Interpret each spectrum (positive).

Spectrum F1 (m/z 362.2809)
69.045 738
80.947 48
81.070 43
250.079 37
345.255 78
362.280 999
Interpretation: Precursor loses NH3 to 345.255. Formula candidates: C21H36N3O2+ (score 0.70, explains 77%). If right, neutral C21H35N3O2, [M+H]+. If C21H36N3O2+: fragments: 345.255 C21H33N2O2+, 81.070 C6H9+, 69.045 C3H5N2+. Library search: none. Elutes at 245 s.

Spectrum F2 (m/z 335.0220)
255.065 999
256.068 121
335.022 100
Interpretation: Ion formula probably C15H11O7S+. Elutes at 188 s.
Structure candidates for C15H10O7S [M+H]+, most likely first: (5-hydroxy-4-oxo-2-phenylchromen-7-yl) hydrogen sulfate, O=c1cc(-c2ccccc2)oc2cc(OS(=O)(=O)O)cc(O)c12 0.16 | (7-hydroxy-4-oxo-2-phenylchromen-5-yl) hydrogen sulfate, O=c1cc(-c2ccccc2)oc2cc(O)cc(OS(=O)(=O)O)c12 0.07 | something else 0.77
Peak assignments: 335.022: C15H11O7S+ precursor | 255.065: C15H11O4+ loss of SO3

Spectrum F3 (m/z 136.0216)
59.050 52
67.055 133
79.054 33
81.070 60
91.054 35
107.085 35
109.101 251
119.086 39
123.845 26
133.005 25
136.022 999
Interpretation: No formula scored well. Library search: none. Elutes at 175 s.

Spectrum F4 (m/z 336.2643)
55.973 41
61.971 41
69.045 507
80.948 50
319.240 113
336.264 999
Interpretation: Ion C19H34N3O2+, likely [M+H]+ of C19H33N3O2; structure open. A better scan would help confirm this. Elutes at 224 s.
Peak assignments: 336.264: C19H34N3O2+ precursor | 69.045: C3H5N2+

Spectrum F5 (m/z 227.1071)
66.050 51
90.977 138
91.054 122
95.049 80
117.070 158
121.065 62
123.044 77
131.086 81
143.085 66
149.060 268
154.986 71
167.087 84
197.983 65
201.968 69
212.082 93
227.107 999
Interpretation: Ion formula probably C15H15O2+. This spectrum alone may not be enough to confirm it. Elutes at 265 s.
Structure candidates for C15H14O2 [M+H]+, most likely first: Pinosylvin methyl ether, COc1cc(O)cc(C=Cc2ccccc2)c1 0.26 | 5-(2-phenylprop-1-enyl)benzene-1,3-diol, CC(=Cc1cc(O)cc(O)c1)c1ccccc1 0.05 | 5-(3-phenylprop-1-enyl)benzene-1,3-diol, Oc1cc(O)cc(C=CCc2ccccc2)c1 0.05 | 5-(1-phenylprop-1-enyl)benzene-1,3-diol, CC=C(c1ccccc1)c1cc(O)cc(O)c1 0.03 | something else 0.61
Peak assignments: 227.107: C15H15O2+ precursor | 212.082: C14H12O2+• | 149.060: C9H9O2+ loss of C6H6 | 143.085: C11H11+ loss of C4H4O2 | 131.086: C10H11+ loss of C5H4O2 | 123.044: C7H7O2+ | 121.065: C8H9O+ | 117.070: C9H9+ | 95.049: C6H7O+ | 91.054: C7H7+

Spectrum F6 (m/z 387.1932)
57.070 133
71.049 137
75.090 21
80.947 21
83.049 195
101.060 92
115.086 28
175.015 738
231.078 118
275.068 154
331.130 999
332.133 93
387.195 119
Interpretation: Ion formula probably C21H27N2O5+. Elutes at 327 s.
Peak assignments: 387.195: C21H27N2O5+ precursor | 331.130: C17H19N2O5+ loss of C4H8 | 101.060: C5H9O2+ | 83.049: C5H7O+ | 71.049: C4H7O+ | 57.070: C4H9+

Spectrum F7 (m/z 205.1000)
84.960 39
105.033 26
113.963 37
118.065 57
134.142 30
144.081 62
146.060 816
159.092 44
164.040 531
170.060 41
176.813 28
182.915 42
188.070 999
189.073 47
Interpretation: No formula scored well. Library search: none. Elutes at 177 s.

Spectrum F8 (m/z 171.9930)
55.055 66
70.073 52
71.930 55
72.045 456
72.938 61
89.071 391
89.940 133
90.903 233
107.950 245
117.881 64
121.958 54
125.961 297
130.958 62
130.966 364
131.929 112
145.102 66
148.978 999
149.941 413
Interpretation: Reads as inorganic or metal-containing ion. Elutes at 211 s.

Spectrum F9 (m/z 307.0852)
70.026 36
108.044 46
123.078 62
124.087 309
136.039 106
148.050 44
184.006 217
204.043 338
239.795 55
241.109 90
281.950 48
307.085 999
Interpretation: [M+H]+ of C13H14N4O3S, probably Cc1cc(C)nc(NS(=O)(=O)c2ccc(NC=O)cc2)n1. Likely class: Benzene and substituted derivatives. Elutes at 142 s.
Structure candidates for C13H14N4O3S [M+H]+, most likely first: Cc1cc(C)nc(NS(=O)(=O)c2ccc(NC=O)cc2)n1 0.71 | something else 0.29
Peak assignments: 307.085: C13H15N4O3S+ precursor | 241.109: C13H13N4O+ loss of H2O2S | 204.043: C6H10N3O3S+ | 184.006: C7H6NO3S+ (piece *S(=O)(=O)c1ccc(NC=O)cc1) | 148.050: C7H6N3O+ | 136.039: C7H6NO2+ | 124.087: C6H10N3+ (piece *Nc1nc(C)cc(C)n1) | 123.078: C6H9N3+• | 108.044: C6H6NO+

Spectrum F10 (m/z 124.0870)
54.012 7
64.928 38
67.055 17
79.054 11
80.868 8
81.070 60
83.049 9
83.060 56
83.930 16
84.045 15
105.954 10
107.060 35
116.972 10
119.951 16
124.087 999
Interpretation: Ion formula C6H10N3+; adduct and structure open. Elutes at 227 s.

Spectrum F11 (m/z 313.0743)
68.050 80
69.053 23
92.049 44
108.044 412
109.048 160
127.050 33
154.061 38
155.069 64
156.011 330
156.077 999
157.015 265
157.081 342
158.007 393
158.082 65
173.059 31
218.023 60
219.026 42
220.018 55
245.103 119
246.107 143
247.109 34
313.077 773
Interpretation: Low-mass fragments fit 156.077 C6H10N3O2+, 108.044 C6H6NO+, 68.050 C4H6N+. No formula scored well. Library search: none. Elutes at 219 s.

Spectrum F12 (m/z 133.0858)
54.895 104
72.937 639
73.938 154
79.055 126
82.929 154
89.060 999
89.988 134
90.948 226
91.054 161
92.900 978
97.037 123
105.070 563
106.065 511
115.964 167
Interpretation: Ion formula C6H13O3+; adduct and structure open. Possibly formed in the source. Some main peaks are unassigned, so the spectrum may be mixed. Elutes at 136 s.

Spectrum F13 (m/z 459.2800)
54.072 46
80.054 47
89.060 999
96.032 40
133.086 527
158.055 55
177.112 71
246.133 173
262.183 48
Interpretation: [M+H]+ of C20H42O11, probably decaethylene glycol, OCCOCCOCCOCCOCCOCCOCCOCCOCCOCCO. Likely class: Organooxygen compounds. Elutes at 165 s.
Structure candidates for C20H42O11 [M+H]+, most likely first: decaethylene glycol, OCCOCCOCCOCCOCCOCCOCCOCCOCCOCCO 0.89 | something else 0.11
Peak assignments: 177.112: C8H17O4+ (piece *CCOCCOCCOCCO) | 133.086: C6H13O3+ (piece *CCOCCOCCO) | 89.060: C4H9O2+ (piece *CCOCCO)

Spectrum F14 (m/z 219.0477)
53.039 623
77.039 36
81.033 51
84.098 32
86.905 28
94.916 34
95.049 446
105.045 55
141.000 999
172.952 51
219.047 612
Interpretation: [M+H]+ of C12H10O2S, probably Diphenylsulfone, O=S(=O)(c1ccccc1)c1ccccc1. Likely class: Benzene and substituted derivatives. Elutes at 284 s.
Structure candidates for C12H10O2S [M+H]+, most likely first: Diphenylsulfone, O=S(=O)(c1ccccc1)c1ccccc1 0.89 | something else 0.11
Peak assignments: 219.047: C12H11O2S+ precursor | 141.000: C6H5O2S+ (piece *S(=O)(=O)c1ccccc1) | 95.049: C6H7O+ | 81.033: C5H5O+ | 53.039: C4H5+

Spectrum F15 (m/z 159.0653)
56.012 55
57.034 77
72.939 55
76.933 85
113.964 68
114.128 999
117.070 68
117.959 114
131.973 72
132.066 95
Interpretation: Ion formula probably C7H11O4+. This spectrum alone may not be enough to confirm it. Some main peaks are unassigned, so the spectrum may be mixed. Elutes at 230 s.

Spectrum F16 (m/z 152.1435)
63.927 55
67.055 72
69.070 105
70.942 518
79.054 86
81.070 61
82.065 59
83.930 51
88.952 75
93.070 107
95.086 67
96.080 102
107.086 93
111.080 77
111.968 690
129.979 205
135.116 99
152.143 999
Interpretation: Ion formula C10H18N+; adduct and structure open. Some main peaks are unassigned, so the spectrum may be mixed. Elutes at 213 s.

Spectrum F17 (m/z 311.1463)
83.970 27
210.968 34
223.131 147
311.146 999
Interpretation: Ion formula probably C14H24NaO6+. Elutes at 259 s.
Peak assignments: 311.146: C14H24NaO6+ precursor | 223.131: C11H20NaO3+ loss of C3H4O3

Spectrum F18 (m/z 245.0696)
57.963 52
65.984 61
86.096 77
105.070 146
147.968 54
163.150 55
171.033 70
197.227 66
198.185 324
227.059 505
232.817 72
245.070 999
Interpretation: Precursor loses H2O to 227.059. Low-mass fragments fit 105.070 C8H9+, 86.096 C5H12N+. Commonly read as 86.096 (leucine or isoleucine immonium), though other structures fit. No formula scored well. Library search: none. Elutes at 195 s.

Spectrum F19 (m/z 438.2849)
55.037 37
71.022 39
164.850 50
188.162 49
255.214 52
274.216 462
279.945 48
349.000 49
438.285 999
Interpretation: Formula candidates: C24H40NO6+ (score 0.17, explains 31%). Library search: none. Elutes at 220 s.

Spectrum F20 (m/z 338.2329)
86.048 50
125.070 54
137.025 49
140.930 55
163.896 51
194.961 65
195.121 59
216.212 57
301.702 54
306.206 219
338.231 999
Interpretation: Ion formula probably C19H32NO4+. A better scan would help confirm this. Elutes at 274 s.

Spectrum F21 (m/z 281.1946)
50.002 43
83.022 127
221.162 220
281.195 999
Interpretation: Ion formula probably C12H26N4NaO2+. Likely class: Carboxylic acids and derivatives. Elutes at 272 s.
Peak assignments: 281.195: C12H26N4NaO2+ precursor | 221.162: C11H22N2NaO+ loss of CH4N2O | 50.002: C3N+

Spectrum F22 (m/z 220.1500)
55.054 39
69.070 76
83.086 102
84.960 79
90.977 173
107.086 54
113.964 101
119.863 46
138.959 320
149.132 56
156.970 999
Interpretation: No formula scored well. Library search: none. Elutes at 317 s.

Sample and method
Organism: Mus musculus
Instrument: Q Exactive
Run details: material: blood plasma; treatment: vehicle (borate-buffered saline); latitude and longitude as deposited: 40.10 N, 107.25 W; social defeat: yes; setting: chronic disruption of rhythms; strain: C57BL/6N; time: day 64; method: C18 reverse phase, positive mode, Q Exactive
Project: ONR Primary - plasma
Repository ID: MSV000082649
